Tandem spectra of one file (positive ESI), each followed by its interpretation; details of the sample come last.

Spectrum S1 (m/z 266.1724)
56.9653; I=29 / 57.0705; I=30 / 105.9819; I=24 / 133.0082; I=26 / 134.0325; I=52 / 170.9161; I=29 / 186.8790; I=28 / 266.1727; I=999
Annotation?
Ion formula C13H25NNaO3+; adduct and structure open. Another ion of the same compound would help confirm this. Elutes at 29.4 min.

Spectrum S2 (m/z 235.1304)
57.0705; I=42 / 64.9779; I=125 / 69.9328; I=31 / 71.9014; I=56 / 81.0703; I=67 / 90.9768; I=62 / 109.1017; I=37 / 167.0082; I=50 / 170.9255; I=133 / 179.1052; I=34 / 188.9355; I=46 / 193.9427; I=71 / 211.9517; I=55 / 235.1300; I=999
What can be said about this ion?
Best ion formula, uncertain: C12H20NaO3+. This spectrum alone may not be enough to confirm it. Elutes at 29.4 min.

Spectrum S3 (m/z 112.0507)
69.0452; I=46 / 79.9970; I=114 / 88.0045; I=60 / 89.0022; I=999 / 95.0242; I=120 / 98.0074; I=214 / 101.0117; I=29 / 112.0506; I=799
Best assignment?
Best ion formula, uncertain: C4H6N3O+. Much of the strong signal is not assigned to this ion. Elutes at 29.5 min.

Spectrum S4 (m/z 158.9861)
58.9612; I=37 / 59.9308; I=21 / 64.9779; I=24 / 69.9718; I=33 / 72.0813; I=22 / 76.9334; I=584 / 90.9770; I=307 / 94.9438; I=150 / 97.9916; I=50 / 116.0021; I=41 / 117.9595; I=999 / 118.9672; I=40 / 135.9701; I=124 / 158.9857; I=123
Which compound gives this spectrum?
Likely inorganic or metal-containing ion. Elutes at 29.5 min.

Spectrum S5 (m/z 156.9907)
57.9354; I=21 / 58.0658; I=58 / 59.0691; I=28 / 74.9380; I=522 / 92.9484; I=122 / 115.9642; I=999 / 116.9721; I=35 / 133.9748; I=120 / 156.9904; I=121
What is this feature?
Likely inorganic or metal-containing ion. Elutes at 29.5 min.

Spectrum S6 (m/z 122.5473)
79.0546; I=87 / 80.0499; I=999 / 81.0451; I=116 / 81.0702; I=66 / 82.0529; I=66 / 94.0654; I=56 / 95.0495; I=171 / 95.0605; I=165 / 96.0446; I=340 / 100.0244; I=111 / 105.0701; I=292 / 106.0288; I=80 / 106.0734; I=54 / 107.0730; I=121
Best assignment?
No confident match or formula. Elutes at 29.5 min.

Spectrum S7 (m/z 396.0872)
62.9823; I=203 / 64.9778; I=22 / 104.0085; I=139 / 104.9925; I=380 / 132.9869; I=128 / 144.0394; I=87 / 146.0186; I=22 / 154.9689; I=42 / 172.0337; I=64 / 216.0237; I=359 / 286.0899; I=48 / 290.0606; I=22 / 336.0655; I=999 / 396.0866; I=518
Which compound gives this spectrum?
Losses from the precursor: C2H4O2 to 336.0655, C6H12O6 to 216.0237. Elutes at 29.6 min.

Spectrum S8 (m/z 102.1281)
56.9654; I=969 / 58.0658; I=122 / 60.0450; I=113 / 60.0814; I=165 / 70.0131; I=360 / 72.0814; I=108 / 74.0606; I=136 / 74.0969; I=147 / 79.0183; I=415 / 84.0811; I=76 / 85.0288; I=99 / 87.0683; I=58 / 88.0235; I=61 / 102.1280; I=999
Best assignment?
Losses from the precursor: C2H4 to 74.0969, C3H6 to 60.0814. Elutes at 29.6 min.

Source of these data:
Instrument: Q Exactive Plus
Method: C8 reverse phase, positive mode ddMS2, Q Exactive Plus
Run type: blank
Project: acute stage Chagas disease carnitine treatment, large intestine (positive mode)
